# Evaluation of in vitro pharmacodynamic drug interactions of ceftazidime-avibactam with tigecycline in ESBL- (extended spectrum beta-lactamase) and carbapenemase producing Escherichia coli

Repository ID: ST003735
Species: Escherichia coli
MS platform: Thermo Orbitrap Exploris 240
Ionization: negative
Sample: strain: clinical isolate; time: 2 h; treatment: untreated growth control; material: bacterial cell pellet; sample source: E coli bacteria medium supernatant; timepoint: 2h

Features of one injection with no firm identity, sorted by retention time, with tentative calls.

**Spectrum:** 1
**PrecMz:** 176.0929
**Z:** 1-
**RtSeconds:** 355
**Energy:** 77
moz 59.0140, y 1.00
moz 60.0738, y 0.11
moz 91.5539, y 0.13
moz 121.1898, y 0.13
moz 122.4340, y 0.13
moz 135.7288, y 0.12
Ion formula C7H14NO4-; adduct and structure open. This scan alone may not settle the call.

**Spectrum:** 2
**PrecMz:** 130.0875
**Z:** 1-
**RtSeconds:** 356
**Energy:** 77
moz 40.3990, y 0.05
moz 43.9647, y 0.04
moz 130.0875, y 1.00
Ion formula C6H12NO2-; adduct and structure open. This scan alone may not settle the call.

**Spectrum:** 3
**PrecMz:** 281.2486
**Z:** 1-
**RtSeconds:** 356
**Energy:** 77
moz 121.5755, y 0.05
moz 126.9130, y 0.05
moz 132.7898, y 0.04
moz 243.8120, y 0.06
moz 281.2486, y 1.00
Ion formula C18H33O2-; adduct and structure open. This scan alone may not settle the call.

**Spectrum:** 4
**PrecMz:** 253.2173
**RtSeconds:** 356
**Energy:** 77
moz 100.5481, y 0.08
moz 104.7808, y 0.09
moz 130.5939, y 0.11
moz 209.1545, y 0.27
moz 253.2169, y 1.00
Ion formula C16H29O2-; adduct and structure open. This scan alone may not settle the call.

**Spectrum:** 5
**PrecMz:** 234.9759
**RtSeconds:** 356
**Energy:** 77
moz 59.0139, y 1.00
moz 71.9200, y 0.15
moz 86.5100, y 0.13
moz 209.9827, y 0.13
Reads as inorganic or metal-containing ion. This scan alone may not settle the call.

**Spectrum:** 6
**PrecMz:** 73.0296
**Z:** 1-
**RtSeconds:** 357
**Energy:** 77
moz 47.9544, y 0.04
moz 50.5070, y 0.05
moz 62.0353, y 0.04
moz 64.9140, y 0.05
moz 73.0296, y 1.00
Ion formula C3H5O2-; adduct and structure open.

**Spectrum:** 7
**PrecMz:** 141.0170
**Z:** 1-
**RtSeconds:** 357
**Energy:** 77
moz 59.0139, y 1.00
Ion formula probably C4H6NaO4-. Another ion of the same compound would help confirm this.

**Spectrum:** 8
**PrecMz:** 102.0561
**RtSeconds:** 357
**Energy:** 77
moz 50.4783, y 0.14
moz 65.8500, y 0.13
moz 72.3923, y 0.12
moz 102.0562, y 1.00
Ion formula probably C4H8NO2-. This scan alone may not settle the call.

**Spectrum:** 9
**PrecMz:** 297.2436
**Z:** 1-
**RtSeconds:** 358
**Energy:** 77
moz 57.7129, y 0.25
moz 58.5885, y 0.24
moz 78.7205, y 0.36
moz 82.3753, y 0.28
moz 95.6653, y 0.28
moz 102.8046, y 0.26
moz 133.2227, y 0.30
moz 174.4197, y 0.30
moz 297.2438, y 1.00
Ion formula probably C18H33O3-. This scan alone may not settle the call. Much of the strong signal is not assigned to this ion.

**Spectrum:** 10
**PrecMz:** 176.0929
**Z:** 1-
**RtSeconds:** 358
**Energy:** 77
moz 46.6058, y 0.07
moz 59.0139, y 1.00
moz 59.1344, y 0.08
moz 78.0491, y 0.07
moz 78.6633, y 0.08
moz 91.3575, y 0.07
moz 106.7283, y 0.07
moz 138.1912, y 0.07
Ion formula C7H14NO4-; adduct and structure open. This scan alone may not settle the call.

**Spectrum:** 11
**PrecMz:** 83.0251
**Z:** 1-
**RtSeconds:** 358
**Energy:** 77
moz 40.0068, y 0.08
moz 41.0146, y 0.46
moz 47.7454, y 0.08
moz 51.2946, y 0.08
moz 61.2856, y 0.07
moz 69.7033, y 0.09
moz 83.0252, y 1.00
C3H3N2O-; most likely C3H4N2O as [M-H]-. No structure assigned.
Structure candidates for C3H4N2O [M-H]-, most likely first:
  0.45 N-cyanoacetamide, CC(=O)NC#N
  0.55 other

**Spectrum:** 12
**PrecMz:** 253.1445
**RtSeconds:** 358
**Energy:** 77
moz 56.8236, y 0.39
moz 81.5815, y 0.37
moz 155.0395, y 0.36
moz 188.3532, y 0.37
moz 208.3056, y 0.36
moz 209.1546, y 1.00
Ion formula C14H21O4-; adduct and structure open. This scan alone may not settle the call. The spectrum may be mixed.

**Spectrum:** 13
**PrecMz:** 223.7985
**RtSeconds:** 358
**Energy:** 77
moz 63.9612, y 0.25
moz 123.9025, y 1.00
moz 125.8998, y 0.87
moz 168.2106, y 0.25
Reads as inorganic or metal-containing ion. This scan alone may not settle the call.

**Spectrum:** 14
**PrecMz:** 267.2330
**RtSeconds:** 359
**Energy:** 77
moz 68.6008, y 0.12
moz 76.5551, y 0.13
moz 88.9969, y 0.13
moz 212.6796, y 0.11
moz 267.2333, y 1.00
Ion formula probably C17H31O2-. This scan alone may not settle the call.

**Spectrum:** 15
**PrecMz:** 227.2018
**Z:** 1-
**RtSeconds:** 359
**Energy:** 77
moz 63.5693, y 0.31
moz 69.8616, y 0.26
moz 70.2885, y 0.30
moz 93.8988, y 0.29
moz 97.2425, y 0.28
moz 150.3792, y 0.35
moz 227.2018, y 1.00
Ion formula C14H27O2-; adduct and structure open. This scan alone may not settle the call. Much of the strong signal is not assigned to this ion.

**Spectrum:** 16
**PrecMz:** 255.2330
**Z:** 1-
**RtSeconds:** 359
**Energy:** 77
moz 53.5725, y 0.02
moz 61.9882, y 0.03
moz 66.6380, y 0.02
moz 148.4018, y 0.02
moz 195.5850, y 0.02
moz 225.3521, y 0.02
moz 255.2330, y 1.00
Ion formula C16H31O2-; adduct and structure open. This scan alone may not settle the call.

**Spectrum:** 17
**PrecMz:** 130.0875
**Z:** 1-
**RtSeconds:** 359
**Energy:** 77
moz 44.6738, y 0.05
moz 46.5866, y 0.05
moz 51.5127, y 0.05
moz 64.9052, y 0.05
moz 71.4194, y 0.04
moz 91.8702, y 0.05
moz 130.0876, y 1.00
Ion formula C6H12NO2-; adduct and structure open. This scan alone may not settle the call.

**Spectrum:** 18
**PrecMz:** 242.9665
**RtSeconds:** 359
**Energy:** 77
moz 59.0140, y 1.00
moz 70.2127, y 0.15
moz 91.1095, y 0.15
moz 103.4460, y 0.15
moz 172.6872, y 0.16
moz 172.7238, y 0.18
C9H8BrO3-; most likely C9H9BrO3 as [M-H]-. No structure assigned. This scan alone may not settle the call.
Structure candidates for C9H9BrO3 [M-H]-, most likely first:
  0.15 (3-bromo-4-hydroxyphenyl)methyl acetate, CC(=O)OCc1ccc(O)c(Br)c1
  0.03 (3-bromo-2-hydroxyphenyl)methyl acetate, CC(=O)OCc1cccc(Br)c1O
  0.82 other

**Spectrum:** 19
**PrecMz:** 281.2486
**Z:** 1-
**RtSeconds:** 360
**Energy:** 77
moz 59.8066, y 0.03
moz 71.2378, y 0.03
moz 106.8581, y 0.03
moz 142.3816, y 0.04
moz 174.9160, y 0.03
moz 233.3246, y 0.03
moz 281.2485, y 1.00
Ion formula C18H33O2-; adduct and structure open. This scan alone may not settle the call.

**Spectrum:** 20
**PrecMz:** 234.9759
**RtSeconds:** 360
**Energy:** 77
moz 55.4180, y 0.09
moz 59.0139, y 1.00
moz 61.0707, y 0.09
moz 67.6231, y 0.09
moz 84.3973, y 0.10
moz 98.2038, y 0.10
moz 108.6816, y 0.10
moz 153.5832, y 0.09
Reads as inorganic or metal-containing ion. This scan alone may not settle the call.

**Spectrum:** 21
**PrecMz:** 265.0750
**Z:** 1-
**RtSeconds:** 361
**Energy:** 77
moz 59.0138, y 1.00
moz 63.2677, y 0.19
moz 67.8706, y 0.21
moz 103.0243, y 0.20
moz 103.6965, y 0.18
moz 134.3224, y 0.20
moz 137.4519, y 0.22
Ion formula probably C10H17O6S-. This scan alone may not settle the call. Much of the strong signal is not assigned to this ion.

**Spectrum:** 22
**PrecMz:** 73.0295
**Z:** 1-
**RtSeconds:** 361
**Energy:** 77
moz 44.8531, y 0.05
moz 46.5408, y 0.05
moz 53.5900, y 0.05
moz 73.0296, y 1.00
Ion formula C3H5O2-; adduct and structure open. This scan alone may not settle the call.

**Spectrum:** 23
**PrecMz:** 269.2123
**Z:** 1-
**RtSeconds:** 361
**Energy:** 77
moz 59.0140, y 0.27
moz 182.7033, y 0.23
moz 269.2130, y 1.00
Ion formula probably C16H29O3-. This scan alone may not settle the call.

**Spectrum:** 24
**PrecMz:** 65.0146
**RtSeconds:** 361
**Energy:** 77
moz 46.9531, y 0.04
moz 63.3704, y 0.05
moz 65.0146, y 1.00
Ion formula C3HN2-; adduct and structure open. This scan alone may not settle the call.

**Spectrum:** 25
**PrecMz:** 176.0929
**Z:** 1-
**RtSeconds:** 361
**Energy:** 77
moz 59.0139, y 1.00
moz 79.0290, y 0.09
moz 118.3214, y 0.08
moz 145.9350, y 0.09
Ion formula C7H14NO4-; adduct and structure open.
